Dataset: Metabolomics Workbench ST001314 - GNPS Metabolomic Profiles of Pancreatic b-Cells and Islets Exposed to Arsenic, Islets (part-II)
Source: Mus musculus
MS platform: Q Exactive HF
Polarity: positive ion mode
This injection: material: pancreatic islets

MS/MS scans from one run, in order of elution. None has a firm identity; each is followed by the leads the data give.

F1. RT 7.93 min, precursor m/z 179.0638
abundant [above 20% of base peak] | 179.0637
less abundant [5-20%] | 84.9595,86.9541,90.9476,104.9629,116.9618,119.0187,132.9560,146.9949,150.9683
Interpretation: Ion formula probably C9H11N2S+. This spectrum alone may not be enough to confirm it.

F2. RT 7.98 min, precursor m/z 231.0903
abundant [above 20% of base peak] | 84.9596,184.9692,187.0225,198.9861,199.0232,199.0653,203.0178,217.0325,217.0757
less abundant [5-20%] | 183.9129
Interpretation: Unknown.

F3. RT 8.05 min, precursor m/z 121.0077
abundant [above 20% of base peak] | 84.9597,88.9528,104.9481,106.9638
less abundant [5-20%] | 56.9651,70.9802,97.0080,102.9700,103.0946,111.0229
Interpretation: Reads as inorganic or metal-containing ion.

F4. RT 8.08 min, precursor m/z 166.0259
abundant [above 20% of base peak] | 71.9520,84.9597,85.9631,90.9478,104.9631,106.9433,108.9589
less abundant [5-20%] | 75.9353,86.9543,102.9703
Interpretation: Reads as inorganic or metal-containing ion.

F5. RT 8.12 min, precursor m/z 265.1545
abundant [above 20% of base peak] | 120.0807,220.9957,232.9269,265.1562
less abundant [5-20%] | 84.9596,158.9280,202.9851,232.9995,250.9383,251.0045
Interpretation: Ion C14H21N2O3+, likely [M+H]+ of C14H20N2O3; structure open.

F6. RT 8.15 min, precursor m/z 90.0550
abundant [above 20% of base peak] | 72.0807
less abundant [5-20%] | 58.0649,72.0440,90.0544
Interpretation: The ion is C3H8NO2+. Some main peaks are unassigned, so the spectrum may be mixed.

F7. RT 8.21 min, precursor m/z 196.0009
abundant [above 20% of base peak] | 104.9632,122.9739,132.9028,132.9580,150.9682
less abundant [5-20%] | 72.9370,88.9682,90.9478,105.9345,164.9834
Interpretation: Reads as inorganic or metal-containing ion.

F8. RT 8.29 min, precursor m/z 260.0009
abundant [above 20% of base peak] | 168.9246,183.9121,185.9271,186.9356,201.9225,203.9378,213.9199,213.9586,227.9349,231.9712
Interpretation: Reads as inorganic or metal-containing ion.

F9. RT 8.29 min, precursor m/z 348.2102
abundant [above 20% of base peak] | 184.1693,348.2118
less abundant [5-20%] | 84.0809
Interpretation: Formula candidates: C19H30N3OS+ (62% of fragment height). The first would be C19H29N3OS as [M+H]+. If C19H30N3OS+: peaks explained: 184.1693 C11H22NO+, 84.0809 C5H10N+.

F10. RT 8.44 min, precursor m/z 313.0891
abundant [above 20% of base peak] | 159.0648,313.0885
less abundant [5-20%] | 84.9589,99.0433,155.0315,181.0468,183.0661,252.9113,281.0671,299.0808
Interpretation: Precursor loses C5H8O4 to 181.0468.

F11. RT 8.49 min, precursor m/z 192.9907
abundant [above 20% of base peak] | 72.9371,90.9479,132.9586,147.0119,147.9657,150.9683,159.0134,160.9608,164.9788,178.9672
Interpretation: Reads as inorganic or metal-containing ion.

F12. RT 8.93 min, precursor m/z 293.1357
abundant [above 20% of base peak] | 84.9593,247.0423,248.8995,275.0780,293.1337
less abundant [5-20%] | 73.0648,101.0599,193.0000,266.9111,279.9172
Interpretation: Reads as inorganic or metal-containing ion. This scan alone may not settle the call.

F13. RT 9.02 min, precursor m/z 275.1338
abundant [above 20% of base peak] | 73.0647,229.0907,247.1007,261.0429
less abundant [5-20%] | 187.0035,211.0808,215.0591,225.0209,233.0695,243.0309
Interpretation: Precursor loses C2H6O to 229.0907.

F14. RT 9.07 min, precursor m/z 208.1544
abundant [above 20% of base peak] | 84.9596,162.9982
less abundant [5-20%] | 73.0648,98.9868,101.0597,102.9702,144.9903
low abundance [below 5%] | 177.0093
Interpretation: Ion C9H22NO4+, likely [M+NH4]+ of C9H18O4; structure open. Some main peaks are unassigned, so the spectrum may be mixed.

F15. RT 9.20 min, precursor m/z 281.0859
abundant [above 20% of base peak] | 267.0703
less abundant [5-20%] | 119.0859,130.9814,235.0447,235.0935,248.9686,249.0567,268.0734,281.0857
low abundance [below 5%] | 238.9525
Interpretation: Precursor loses C2H6O to 235.0447.

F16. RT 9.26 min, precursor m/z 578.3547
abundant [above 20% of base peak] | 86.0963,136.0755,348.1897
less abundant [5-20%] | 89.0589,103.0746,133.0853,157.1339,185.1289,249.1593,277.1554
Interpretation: Ion C29H48N5O7+, likely [M+H]+ of C29H47N5O7; structure open.
Peaks:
- 249.1593: C14H21N2O2+
- 185.1289: C9H17N2O2+
- 157.1339: C8H17N2O+
- 136.0755: C8H10NO+
- 103.0746: C5H11O2+
- 86.0963: C5H12N+
Candidates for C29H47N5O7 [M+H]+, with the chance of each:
- CC(C)CC(NC(=O)C(C)N)C(=O)NC(Cc1ccc(O)cc1)C(=O)NC(CC(C)C)C(=O)NC(C(=O)O)C(C)C, p=0.44
- not listed, p=0.56

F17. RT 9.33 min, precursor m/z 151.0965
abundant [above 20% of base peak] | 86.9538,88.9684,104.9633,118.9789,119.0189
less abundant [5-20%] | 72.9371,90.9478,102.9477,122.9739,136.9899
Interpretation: Reads as inorganic or metal-containing ion.

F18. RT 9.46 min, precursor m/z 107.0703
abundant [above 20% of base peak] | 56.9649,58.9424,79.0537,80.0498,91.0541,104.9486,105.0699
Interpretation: The ion is C4H11O3+. Some main peaks are unassigned, so the spectrum may be mixed.

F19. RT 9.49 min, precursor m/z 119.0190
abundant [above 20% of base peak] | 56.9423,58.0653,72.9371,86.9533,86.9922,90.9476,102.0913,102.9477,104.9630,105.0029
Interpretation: Precursor loses CH4O to 86.9922.

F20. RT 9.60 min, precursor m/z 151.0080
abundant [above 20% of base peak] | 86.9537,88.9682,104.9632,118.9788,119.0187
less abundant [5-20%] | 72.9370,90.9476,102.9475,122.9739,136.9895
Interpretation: Reads as inorganic or metal-containing ion.

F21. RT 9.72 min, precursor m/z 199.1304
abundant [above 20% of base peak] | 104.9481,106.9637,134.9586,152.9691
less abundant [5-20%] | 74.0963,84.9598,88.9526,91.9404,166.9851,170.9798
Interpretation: Reads as inorganic or metal-containing ion.

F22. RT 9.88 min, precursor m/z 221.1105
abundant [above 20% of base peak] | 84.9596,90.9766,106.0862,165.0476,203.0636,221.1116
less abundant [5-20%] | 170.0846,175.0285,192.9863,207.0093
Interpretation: Precursor loses C4H8 to 165.0476.

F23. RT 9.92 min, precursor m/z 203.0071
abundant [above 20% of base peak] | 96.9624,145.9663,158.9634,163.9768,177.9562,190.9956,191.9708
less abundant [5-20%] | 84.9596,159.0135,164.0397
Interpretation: Reads as inorganic or metal-containing ion.

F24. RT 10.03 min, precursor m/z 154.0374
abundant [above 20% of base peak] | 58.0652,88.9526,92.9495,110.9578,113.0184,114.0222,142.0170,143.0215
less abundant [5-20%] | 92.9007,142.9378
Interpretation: Unassigned.

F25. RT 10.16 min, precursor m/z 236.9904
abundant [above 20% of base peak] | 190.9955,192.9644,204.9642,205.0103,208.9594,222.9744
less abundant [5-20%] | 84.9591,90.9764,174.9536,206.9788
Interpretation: Reads as inorganic or metal-containing ion.

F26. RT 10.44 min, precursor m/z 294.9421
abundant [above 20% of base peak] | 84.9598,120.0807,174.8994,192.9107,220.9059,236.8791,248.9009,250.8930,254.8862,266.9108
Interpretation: Reads as inorganic or metal-containing ion.

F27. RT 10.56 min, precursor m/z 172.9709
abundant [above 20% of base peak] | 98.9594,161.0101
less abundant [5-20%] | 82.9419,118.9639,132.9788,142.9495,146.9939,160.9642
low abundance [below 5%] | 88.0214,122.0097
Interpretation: Reads as inorganic or metal-containing ion.

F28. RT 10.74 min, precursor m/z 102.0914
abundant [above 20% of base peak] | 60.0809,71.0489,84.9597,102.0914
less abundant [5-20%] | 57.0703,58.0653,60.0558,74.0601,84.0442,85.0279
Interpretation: The ion is C5H12NO+.
Peaks:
- 102.0914: precursor
- 74.0601: C3H8NO+ loss of C2H4
- 71.0489: C4H7O+ loss of CH5N
- 60.0809: C3H10N+ loss of C2H2O
- 58.0653: C3H8N+ loss of C2H4O
- 57.0703: C4H9+ loss of CH3NO

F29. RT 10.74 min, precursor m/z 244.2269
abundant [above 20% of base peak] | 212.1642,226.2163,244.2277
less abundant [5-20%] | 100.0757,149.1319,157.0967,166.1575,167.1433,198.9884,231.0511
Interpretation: Ion C14H30NO2+, likely [M+H]+ of C14H29NO2; structure open.
Peaks:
- 244.2277: precursor
- 226.2163: C14H28NO+ loss of H2O
- 167.1433: C11H19O+ loss of C3H11NO
- 149.1319: C11H17+ loss of C3H13NO2
- 100.0757: C5H10NO+ loss of C9H20O

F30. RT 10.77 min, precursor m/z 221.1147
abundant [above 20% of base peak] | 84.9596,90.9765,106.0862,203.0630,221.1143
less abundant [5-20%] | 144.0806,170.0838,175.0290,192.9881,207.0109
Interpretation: Unknown.

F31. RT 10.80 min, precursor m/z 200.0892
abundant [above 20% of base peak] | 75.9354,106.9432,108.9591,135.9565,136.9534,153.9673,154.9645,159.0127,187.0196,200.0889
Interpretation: Reads as inorganic or metal-containing ion.

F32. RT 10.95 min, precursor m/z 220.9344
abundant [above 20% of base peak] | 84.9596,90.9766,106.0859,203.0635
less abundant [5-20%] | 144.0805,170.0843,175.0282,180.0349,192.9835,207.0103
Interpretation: No annotation.

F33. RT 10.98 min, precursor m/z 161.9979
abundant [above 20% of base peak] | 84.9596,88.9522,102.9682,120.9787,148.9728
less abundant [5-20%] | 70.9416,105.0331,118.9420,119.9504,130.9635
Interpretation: Reads as inorganic or metal-containing ion.

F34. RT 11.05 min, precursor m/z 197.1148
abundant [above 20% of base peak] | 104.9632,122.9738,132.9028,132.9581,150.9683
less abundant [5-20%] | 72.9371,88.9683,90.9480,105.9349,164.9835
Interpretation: Reads as inorganic or metal-containing ion.
